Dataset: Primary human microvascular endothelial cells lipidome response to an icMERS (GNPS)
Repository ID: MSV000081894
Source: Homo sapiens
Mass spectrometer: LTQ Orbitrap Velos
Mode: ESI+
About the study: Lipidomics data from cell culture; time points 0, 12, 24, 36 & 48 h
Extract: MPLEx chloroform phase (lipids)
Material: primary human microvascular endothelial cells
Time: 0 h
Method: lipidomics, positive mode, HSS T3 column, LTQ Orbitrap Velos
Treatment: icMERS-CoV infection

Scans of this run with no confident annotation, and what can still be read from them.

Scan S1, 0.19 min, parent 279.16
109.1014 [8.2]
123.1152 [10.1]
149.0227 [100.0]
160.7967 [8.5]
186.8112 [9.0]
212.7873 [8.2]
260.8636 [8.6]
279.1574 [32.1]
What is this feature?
By mass alone: 109.1014 C8H13+. Formula: undetermined. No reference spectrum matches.

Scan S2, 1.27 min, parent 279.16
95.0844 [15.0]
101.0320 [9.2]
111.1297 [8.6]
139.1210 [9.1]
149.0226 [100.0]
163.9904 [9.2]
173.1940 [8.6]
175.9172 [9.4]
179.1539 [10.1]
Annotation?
By mass alone: 95.0844 C7H11+. Formula: undetermined. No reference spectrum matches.

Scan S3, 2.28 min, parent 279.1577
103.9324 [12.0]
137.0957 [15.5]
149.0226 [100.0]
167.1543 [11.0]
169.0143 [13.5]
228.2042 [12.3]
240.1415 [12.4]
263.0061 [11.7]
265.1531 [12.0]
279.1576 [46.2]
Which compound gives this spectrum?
By mass alone: 167.1543 C10H19N2+, 137.0957 C9H13O+. Formula: undetermined. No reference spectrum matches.

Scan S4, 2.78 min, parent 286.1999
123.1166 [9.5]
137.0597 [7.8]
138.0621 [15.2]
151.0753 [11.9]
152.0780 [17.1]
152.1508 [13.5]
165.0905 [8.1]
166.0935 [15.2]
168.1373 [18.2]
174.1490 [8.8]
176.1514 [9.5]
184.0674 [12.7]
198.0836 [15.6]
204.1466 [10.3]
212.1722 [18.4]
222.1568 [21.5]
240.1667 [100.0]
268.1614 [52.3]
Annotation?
By mass alone: 174.1490 C9H20NO2+, 123.1166 C9H15+. Formula: undetermined. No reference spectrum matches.

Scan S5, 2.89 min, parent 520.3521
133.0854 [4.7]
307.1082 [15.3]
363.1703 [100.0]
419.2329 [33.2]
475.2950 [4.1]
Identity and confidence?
Formula: undetermined. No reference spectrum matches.

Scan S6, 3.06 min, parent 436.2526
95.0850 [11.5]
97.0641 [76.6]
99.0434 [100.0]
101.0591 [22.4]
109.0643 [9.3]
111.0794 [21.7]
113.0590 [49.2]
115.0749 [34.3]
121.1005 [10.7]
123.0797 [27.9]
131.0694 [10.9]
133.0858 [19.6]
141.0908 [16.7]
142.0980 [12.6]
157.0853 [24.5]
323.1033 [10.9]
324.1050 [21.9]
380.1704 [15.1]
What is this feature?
By mass alone: 141.0908 C8H13O2+, 133.0858 C6H13O3+, 95.0850 C7H11+. Formula: undetermined. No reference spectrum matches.

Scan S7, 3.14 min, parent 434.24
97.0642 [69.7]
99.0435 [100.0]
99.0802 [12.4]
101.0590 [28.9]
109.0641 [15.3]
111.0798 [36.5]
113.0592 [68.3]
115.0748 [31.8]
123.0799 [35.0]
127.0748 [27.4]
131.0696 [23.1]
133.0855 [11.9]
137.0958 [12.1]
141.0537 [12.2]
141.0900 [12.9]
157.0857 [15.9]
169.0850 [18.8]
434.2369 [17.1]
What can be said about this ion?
By mass alone: 157.0857 C8H13O3+, 137.0958 C9H13O+. Formula: undetermined. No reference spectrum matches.

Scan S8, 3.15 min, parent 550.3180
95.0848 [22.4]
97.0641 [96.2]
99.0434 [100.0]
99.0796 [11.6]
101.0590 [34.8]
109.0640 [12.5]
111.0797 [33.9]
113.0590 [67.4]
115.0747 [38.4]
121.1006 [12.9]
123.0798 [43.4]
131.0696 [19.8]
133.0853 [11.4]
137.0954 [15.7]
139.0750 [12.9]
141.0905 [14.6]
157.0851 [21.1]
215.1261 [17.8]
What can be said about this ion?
By mass alone: 121.1006 C9H13+, 95.0848 C7H11+. Formula: undetermined. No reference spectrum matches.

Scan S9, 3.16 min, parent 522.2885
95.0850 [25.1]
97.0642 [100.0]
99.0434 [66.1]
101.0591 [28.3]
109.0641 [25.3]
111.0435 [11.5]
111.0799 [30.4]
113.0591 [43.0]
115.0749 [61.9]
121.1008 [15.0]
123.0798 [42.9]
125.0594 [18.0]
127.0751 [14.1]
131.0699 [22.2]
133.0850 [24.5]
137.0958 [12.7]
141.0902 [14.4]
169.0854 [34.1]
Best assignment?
By mass alone: 131.0699 C6H11O3+, 125.0594 C7H9O2+, 95.0850 C7H11+. Formula: undetermined. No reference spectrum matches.

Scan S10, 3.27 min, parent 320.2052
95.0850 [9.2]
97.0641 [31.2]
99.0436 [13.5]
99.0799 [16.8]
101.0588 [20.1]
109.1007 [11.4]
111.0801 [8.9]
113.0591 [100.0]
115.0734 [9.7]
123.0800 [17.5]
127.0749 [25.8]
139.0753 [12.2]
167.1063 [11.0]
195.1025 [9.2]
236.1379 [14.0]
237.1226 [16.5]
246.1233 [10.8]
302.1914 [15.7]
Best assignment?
By mass alone: 109.1007 C8H13+, 95.0850 C7H11+. Formula: undetermined. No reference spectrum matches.

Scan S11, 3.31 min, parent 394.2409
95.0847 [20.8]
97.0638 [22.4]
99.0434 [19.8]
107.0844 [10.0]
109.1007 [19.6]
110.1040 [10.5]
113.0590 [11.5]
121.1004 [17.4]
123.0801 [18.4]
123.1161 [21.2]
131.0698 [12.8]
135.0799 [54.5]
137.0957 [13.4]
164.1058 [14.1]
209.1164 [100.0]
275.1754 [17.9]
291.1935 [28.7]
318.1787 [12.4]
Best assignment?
By mass alone: 123.1161 C9H15+, 109.1007 C8H13+, 95.0847 C7H11+. Formula: undetermined. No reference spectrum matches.

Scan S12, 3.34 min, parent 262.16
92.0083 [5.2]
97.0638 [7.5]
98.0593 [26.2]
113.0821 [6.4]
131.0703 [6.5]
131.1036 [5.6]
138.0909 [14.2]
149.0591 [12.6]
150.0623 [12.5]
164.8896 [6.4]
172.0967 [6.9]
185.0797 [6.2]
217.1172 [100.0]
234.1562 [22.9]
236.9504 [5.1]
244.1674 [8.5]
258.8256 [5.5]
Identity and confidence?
Formula: undetermined. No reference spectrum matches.

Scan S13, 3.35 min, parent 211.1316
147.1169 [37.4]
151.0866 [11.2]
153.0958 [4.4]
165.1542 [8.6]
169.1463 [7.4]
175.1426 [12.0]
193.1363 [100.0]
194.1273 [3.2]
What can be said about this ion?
By mass alone: 147.1169 C11H15+. Formula: undetermined. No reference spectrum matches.

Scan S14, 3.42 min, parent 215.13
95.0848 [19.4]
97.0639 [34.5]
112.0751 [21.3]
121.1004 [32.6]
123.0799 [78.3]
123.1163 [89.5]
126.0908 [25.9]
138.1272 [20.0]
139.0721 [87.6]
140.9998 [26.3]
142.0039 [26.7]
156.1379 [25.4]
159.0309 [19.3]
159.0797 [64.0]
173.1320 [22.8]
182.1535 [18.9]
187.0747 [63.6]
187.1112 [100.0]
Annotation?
By mass alone: 173.1320 C13H17+, 123.1163 C9H15+, 121.1004 C9H13+. Formula: undetermined. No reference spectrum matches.

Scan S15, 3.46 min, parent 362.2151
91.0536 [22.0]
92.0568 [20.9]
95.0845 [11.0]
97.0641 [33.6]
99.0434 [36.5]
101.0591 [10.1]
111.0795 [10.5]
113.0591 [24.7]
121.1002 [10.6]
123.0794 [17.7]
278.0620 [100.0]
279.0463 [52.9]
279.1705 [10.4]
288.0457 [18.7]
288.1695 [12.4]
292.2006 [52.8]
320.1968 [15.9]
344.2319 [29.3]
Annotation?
By mass alone: 121.1002 C9H13+, 95.0845 C7H11+, 91.0536 C7H7+. Formula: undetermined. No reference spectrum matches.

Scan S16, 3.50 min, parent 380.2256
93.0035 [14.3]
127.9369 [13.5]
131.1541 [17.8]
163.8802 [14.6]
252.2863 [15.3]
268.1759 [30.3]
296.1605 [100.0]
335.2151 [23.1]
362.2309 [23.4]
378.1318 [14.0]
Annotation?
By mass alone: 131.1541 C7H19N2+. Formula: undetermined. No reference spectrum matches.

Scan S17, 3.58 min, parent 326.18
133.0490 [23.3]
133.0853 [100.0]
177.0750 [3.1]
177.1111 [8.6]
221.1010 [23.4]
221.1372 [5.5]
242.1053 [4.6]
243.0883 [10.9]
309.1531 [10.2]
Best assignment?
Formula: undetermined. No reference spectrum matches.

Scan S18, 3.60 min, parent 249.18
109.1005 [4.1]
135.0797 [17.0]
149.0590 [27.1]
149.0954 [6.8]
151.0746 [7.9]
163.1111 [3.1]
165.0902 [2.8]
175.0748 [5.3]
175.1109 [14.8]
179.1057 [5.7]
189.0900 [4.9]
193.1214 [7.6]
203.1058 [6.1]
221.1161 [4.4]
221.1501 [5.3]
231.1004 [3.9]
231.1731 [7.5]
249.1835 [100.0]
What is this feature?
By mass alone: 109.1005 C8H13+. Formula: undetermined. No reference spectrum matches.

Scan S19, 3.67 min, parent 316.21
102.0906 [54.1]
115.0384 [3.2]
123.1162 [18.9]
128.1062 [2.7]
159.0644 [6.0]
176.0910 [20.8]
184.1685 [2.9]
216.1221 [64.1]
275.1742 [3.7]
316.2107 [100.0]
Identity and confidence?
By mass alone: 123.1162 C9H15+. Formula: undetermined. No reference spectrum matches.

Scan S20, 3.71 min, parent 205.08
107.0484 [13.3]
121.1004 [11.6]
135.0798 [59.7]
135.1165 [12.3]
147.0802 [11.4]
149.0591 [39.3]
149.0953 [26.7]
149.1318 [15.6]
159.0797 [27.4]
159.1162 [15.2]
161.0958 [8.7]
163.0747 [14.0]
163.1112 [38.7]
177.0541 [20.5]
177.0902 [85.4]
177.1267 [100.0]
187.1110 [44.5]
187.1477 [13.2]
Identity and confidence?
Formula: undetermined. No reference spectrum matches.

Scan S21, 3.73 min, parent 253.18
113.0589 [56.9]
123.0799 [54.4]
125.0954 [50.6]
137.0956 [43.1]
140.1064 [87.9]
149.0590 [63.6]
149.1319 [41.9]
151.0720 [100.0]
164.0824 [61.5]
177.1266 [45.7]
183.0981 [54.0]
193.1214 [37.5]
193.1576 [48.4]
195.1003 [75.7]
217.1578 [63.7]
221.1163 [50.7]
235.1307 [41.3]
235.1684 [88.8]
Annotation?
By mass alone: 149.1319 C11H17+. Formula: undetermined. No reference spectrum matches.

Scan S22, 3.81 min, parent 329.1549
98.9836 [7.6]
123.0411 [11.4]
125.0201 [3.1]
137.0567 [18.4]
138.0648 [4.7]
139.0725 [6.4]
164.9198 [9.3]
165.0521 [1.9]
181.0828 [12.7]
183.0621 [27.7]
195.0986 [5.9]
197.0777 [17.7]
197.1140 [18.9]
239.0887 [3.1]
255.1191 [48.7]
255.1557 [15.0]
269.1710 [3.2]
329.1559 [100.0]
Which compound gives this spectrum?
By mass alone: 138.0648 C6H8N3O+. Formula: undetermined. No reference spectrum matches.

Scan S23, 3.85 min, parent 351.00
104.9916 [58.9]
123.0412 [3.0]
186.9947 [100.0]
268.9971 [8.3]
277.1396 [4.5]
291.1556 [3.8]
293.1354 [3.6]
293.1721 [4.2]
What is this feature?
Likely salt cluster ion: C8H12O8Na5+. Estimated probability 0.66.

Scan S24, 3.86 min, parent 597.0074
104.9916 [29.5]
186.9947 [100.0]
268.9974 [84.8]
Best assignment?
Likely salt cluster ion: C14H21O14Na8+. Estimated probability 0.94.

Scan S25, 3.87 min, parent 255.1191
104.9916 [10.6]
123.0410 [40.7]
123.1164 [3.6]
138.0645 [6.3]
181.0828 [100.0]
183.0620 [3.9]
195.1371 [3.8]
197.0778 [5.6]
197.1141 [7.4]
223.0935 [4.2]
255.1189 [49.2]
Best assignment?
Formula: undetermined. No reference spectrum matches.
